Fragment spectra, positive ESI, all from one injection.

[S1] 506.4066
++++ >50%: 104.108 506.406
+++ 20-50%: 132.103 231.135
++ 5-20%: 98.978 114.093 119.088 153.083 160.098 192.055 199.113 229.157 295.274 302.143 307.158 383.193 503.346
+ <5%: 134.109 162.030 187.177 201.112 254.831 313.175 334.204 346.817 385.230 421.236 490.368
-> Low-mass fragments fit 114.093 C6H12NO+, 104.108 C5H14NO+. No confident formula. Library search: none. Observed at 554 s.

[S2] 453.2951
++++ >50%: 453.296 [precursor]
+++ 20-50%: 144.081 [C10H10N+] 366.261
++ 5-20%: 109.100 110.022 116.038 119.086 [C9H11+] 121.103 [C9H13+] 128.032 [C3H7NNaO3+] 133.103 [C10H13+] 135.117 [C10H15+] 146.108 155.011 175.116 189.165 [C14H21+] 203.179 205.203 211.235 215.182 [C16H23+] 245.225 271.205 282.281 [C18H36NO+] 283.280 300.115 313.274 [C19H37O3+] 334.312 [C20H41NNaO+] 367.265 440.265
-> Tentatively N-3-hydroxy-13-methyl-hexadecanoyl glycyl-serine, CC(C)CCCCCCCCCCCC(O)CC(=O)NCC(=O)NC(CO)C(=O)O or a related isomer (C22H42N2O6, [M+Na]+). This ion alone may not settle the call. Observed at 558 s.

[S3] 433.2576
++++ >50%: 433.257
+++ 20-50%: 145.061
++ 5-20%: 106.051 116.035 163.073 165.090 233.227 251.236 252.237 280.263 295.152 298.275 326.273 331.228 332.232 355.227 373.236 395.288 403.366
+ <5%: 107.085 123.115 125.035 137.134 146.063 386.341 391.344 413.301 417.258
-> Neutral losses: C2H4O2 to 373.236. Low-mass fragments fit 137.134 C10H17+. No confident formula. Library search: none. Observed at 559 s.

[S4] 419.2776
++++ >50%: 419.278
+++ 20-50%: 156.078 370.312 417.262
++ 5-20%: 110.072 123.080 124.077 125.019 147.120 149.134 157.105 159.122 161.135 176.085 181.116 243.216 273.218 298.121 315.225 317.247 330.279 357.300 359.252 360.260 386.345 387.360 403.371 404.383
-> Ion formula probably C23H40NaO5+. A better scan would help confirm this. Observed at 561 s.

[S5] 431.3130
++++ >50%: 145.061 [C5H9N2O3+] 384.326 401.353
+++ 20-50%: 106.052 [C3H8NO3+] 251.236 [C17H31O+] 280.266 [C18H34NO+] 402.358
++ 5-20%: 95.088 [C7H11+] 105.070 [C8H9+] 107.087 [C8H11+] 116.036 [C4H6NO3+] 121.102 [C9H13+] 124.076 [C7H10NO+] 135.119 [C10H15+] 146.064 163.073 [C5H11N2O4+] 163.151 164.109 [C10H14NO+] 233.225 251.176 298.271 326.268 [C19H36NO3+] 328.265 331.228 356.334 383.343 385.334 395.293 [C22H39N2O4+]
-> Tentatively N-3-hydroxy-13-methyl-hexadecanoyl glycyl-serine, CC(C)CCCCCCCCCCCC(O)CC(=O)NCC(=O)NC(CO)C(=O)O or a related isomer (C22H42N2O6, [M+H]+). Class: Carboxylic acids and derivatives. A better scan would help confirm this. Observed at 563 s.
Candidates for C22H42N2O6 [M+H]+, with the chance of each: N-3-hydroxy-13-methyl-hexadecanoyl glycyl-serine, CC(C)CCCCCCCCCCCC(O)CC(=O)NCC(=O)NC(CO)C(=O)O, p=0.59 | CCCCCCCCCCCCCCC(O)CC(=O)NCC(=O)NC(CO)C(=O)O (in silico), p=0.04 | something else, p=0.37

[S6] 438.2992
++++ >50%: 160.098 [C7H14NO3+] 266.286 [C18H36N+]
+++ 20-50%: 114.092 [C6H12NO+] 284.294 [C18H38NO+] 438.301 [precursor]
++ 5-20%: 112.077 [C6H10NO+] 132.102 [C6H14NO2+] 135.115 145.103 [C11H13+] 147.117 [C11H15+] 149.128 155.008 158.084 159.118 [C12H15+] 161.101 189.165 [C14H21+] 203.177 215.178 [C16H23+] 267.168 267.289 285.301 313.206 337.223 364.265 [C18H39NO4P+] 403.361 404.369 420.286 [C21H43NO5P+] 421.284
-> Ion formula probably C21H45NO6P+. A better scan would help confirm this. Observed at 563 s.

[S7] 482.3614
++++ >50%: 104.108 [C5H14NO+] 184.073 [C5H15NO4P+] 482.364 [precursor]
+++ 20-50%: 125.002 165.093 [C10H13O2+] 205.122 [C13H17O2+]
++ 5-20%: 93.050 125.099 125.137 163.111 [C11H15O+] 166.064 166.094 185.076 191.104 197.120 231.139 [C15H19O2+] 240.103 267.168 291.897 308.295 309.249 309.301 310.272 321.292 339.294 [C21H39O3+] 421.294 479.321 480.298
-> Probably LPC O-16:0, C24H52NO6P, as [M+H]+. A better scan would help confirm this. Observed at 565 s.

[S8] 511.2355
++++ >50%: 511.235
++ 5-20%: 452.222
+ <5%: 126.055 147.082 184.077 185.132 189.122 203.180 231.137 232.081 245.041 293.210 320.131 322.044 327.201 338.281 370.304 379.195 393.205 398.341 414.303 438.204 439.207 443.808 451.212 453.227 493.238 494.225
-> Neutral losses: C2H4O2 to 451.212, C5H8O4 to 379.195. No confident formula. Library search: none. Observed at 570 s.

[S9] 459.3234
++++ >50%: 139.050 [C6H7N2O2+] 459.322 [precursor]
++ 5-20%: 95.089 105.068 [C3H9N2O2+] 109.103 [C8H13+] 110.110 121.041 [C6H5N2O+] 121.104 122.045 [C3H8NO4+] 132.090 133.099 [C5H13N2O2+] 135.122 136.077 [C8H10NO+] 142.103 147.115 [C11H15+] 147.992 161.132 [C12H17+] 163.115 165.093 [C10H13O2+] 175.147 [C13H19+] 205.120 [C8H17N2O4+] 220.937 233.160 241.136 [C15H17N2O+] 253.193 [C14H25N2O2+] 327.185 376.209 441.315 [C27H41N2O3+]
-> Ion formula probably C27H43N2O4+. Observed at 570 s.
Candidates for C27H42N2O4 [M+H]+, with the chance of each: COCC12CCC(C)(O)CC1CCC1C3CCC(C(=O)Cn4cc(OC)cn4)C3(C)CCC12, p=0.22 | COCC1(O)CCC2(C)C(CCC3C2CCC2(C)C(C(=O)Cn4cc(OC)cn4)CCC32)C1, p=0.10 | something else, p=0.68

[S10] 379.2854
++++ >50%: 95.087 [C7H11+] 109.102 [C8H13+] 131.085 [C10H11+] 133.103 [C10H13+] 135.117 [C10H15+] 145.102 [C11H13+] 159.117 [C12H15+] 301.253 [C21H33O+]
+++ 20-50%: 91.057 93.074 95.049 [C6H7O+] 105.070 [C8H9+] 107.087 [C8H11+] 113.062 [C6H9O2+] 119.088 121.103 [C9H13+] 126.092 135.081 [C9H11O+] 137.135 [C10H17+] 147.119 [C11H15+] 149.096 [C10H13O+] 149.135 [C11H17+] 161.134 [C12H17+] 163.150 [C12H19+] 171.117 [C13H15+] 175.148 [C13H19+] 185.135 [C14H17+] 199.148 [C15H19+]
-> Likely formula C23H38O4 ([M+H]+, ion C23H39O4+). Observed at 572 s.

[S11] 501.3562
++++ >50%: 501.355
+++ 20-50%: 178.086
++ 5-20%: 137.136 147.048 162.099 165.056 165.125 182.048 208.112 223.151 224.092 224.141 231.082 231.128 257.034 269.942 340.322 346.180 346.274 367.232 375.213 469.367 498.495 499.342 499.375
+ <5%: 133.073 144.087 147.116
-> No confident formula. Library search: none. Observed at 573 s.

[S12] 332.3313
++++ >50%: 240.269 [C16H34N+] 332.331 [precursor]
+++ 20-50%: 91.056 [C7H7+]
++ 5-20%: 135.118 [C10H15+] 193.129 241.273 282.309 312.323 313.331
+ <5%: 95.092 109.101 [C8H13+] 118.071 122.073 131.050 133.066 140.044 149.072 155.086 177.173 189.082 201.165 203.048 209.142 220.131 233.158 243.150 255.213 266.280
-> Tentatively Benzyl-dimethyl-tetradecylammonium, CCCCCCCCCCCCCC[N+](C)(C)Cc1ccccc1 or a related isomer (C23H42N, [M]+). Class: Benzene and substituted derivatives. Observed at 577 s.
Candidates, with the chance of each: Benzyl-dimethyl-tetradecylammonium, CCCCCCCCCCCCCC[N+](C)(C)Cc1ccccc1 as [M]+, p=0.56 | N-benzylhexadecan-1-amine, CCCCCCCCCCCCCCCCNCc1ccccc1 as [M+H]+, p=0.04 | Piptamine(antibiotic), CCCCCCCCCCCCCCCN(C)Cc1ccccc1 as [M+H]+, p=0.03 | something else, p=0.37

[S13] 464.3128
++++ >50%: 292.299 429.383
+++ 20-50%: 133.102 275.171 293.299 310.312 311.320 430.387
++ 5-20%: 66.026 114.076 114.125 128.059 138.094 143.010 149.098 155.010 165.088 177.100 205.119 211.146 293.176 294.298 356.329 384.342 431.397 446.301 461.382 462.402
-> Ion formula C23H47NO6P+; adduct and structure open. A better scan would help confirm this. Observed at 579 s.

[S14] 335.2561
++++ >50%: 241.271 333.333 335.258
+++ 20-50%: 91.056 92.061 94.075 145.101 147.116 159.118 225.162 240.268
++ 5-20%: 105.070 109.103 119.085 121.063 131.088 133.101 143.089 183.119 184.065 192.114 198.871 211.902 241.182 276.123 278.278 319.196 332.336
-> Ion formula C19H36NaO3+; adduct and structure open. This ion alone may not settle the call. Observed at 580 s.

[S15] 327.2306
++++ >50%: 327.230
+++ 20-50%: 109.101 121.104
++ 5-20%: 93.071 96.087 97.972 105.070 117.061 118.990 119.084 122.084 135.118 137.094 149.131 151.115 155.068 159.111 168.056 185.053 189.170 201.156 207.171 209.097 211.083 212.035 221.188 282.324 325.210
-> Ion formula probably C22H31O2+. This spectrum alone may not be enough to confirm it. Observed at 591 s.

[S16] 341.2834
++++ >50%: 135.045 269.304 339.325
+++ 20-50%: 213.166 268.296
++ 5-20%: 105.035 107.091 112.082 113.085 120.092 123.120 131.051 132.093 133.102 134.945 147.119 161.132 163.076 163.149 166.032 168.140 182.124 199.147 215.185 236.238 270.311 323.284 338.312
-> Ion formula probably C24H37O+. A better scan would help confirm this. Some main peaks are unassigned, so the spectrum may be mixed. Observed at 591 s.

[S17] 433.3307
++++ >50%: 161.131 253.195 255.211 [C19H27+] 271.206 [C19H27O+] 273.222 [C19H29O+]
+++ 20-50%: 125.098 [C8H13O+] 159.117 [C12H15+] 254.197 289.216 [C19H29O2+]
++ 5-20%: 107.085 [C8H11+] 137.058 [C8H9O2+] 147.118 [C11H15+] 152.069 157.098 165.093 [C10H13O2+] 168.108 251.176 272.209 274.223 283.240 [C21H31+] 287.198 331.220 357.280 [C24H37O2+] 415.250 415.320 [C27H43O3+] 431.363 431.400 433.324
-> Likely formula C27H44O4 ([M+H]+, ion C27H45O4+). Observed at 594 s.

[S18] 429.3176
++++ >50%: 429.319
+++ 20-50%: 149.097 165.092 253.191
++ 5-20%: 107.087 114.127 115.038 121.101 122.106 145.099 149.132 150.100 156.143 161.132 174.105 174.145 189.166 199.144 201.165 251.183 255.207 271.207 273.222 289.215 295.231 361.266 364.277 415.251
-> Low-mass fragments fit 114.127 C7H16N+, 107.087 C8H11+. No confident formula. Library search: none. Observed at 596 s.

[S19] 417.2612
++++ >50%: 417.260 [precursor]
++ 5-20%: 120.011 315.229 [C19H32NaO2+] 339.228 [C21H32NaO2+] 357.239 [C21H34NaO3+]
+ <5%: 121.101 123.122 125.018 125.054 133.099 137.055 144.062 147.116 160.041 163.074 203.111 215.176 225.089 257.224 275.153 316.231 317.240 340.229 358.241 359.250 361.262 401.254 415.246
-> Ion formula probably C23H38NaO5+. Observed at 596 s.

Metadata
Sample origin: Homo sapiens
Mass spectrometer: maXis
Study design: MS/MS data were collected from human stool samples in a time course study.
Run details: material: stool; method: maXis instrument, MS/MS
Study: Human Stool Study from Human Stool
Keywords: Human, Time Course, Stool
MassIVE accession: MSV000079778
